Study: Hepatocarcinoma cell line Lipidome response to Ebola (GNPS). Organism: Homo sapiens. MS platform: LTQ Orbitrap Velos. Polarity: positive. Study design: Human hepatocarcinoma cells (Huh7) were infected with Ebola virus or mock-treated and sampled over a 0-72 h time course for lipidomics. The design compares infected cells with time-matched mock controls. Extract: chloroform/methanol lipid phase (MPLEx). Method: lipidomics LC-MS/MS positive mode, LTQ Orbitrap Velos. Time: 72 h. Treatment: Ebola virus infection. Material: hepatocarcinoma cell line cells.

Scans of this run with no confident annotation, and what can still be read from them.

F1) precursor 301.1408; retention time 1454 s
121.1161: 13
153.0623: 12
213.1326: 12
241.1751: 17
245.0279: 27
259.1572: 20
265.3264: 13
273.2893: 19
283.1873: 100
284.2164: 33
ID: Composition C16H22NaO4+; not identified further. This ion alone may not settle the call.

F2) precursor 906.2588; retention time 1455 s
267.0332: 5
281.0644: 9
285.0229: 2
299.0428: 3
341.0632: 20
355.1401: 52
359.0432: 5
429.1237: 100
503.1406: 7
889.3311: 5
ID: Reads as siloxane background ion. This scan alone may not settle the call.

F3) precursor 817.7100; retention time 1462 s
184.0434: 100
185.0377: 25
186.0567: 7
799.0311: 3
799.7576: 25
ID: Likely the lipid SM 42:1;O2 (C47H95N2O6P, [M+H]+). The selected precursor is its M+2 isotope peak.

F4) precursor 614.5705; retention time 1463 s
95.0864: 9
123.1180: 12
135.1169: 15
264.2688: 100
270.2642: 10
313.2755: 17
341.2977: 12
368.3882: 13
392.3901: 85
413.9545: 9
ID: Ion formula probably C37H76NO5+.

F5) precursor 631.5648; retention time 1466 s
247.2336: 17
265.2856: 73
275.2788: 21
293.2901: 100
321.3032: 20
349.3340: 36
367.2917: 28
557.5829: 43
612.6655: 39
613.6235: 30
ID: Ion formula probably C41H75O4+.

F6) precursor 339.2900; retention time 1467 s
95.0854: 15 C7H11+
97.1011: 12 C7H13+
109.1012: 11 C8H13+
111.1168: 6 C8H15+
121.1013: 13 C9H13+
135.1171: 12 C10H15+
149.1327: 7 C11H17+ (loss of C10H22O3)
247.2423: 5 C18H31+ (loss of C3H8O3)
265.2528: 6 C18H33O+ (loss of C3H6O2)
339.2897: 100 precursor
ID: Ion C21H39O3+, likely [M+H-H2O]+ of C21H40O4; structure open.

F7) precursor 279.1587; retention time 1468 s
109.1006: 3
127.0623: 2
149.0235: 100 C8H5O3+ (loss of C8H18O)
170.0680: 3
177.9944: 3
203.9772: 2
219.7561: 2
225.9009: 2
261.2209: 4
279.1567: 12 precursor
ID: Tentatively Dibutyl phthalate, CCCCOC(=O)c1ccccc1C(=O)OCCCC or a related isomer (C16H22O4, [M+H]+).
Ranked candidates for C16H22O4 [M+H]+: Dibutyl phthalate, CCCCOC(=O)c1ccccc1C(=O)OCCCC 51%; Diisobutyl phthalate, CC(C)COC(=O)c1ccccc1C(=O)OCC(C)C 7%; MEHP, CCCCC(CC)COC(=O)c1ccccc1C(=O)O 5%; other 37%

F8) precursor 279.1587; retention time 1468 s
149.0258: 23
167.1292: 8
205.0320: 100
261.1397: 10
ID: Composition C16H23O4+; not identified further. This scan alone may not settle the call. Much of the strong signal is not assigned to this ion.

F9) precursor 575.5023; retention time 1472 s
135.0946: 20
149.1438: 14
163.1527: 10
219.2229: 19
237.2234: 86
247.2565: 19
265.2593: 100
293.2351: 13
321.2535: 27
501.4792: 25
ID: Ion formula probably C37H67O4+. This scan alone may not settle the call.

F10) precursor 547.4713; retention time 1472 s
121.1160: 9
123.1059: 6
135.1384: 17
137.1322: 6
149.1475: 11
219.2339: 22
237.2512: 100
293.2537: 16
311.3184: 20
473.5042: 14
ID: Ion formula probably C35H63O4+. This scan alone may not settle the call. Much of the strong signal is not assigned to this ion.

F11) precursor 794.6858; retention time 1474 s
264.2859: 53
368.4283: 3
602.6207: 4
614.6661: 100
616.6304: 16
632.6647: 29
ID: Composition C48H92NO7+; not identified further. This scan alone may not settle the call.

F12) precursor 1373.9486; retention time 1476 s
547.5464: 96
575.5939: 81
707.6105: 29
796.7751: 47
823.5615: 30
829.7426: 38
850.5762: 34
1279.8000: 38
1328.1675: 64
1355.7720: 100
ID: Ion formula probably C75H139O17P2+. This ion alone may not settle the call. Much of the strong signal is not assigned to this ion.

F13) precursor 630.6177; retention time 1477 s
252.2692: 12 C17H34N+
264.2689: 100 C18H34N+
282.2797: 20 C18H36NO+
612.6089: 2
ID: A weak lead: Cer 42:2;O2, C42H81NO3, [M+H-H2O]+.

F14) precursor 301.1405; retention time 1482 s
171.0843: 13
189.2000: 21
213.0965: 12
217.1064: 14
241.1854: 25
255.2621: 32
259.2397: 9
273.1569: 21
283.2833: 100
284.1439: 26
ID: Composition C16H22NaO4+; not identified further. This ion alone may not settle the call.

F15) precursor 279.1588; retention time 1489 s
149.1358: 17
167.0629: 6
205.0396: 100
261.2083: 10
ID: Composition C16H23O4+; not identified further. This scan alone may not settle the call. Much of the strong signal is not assigned to this ion.
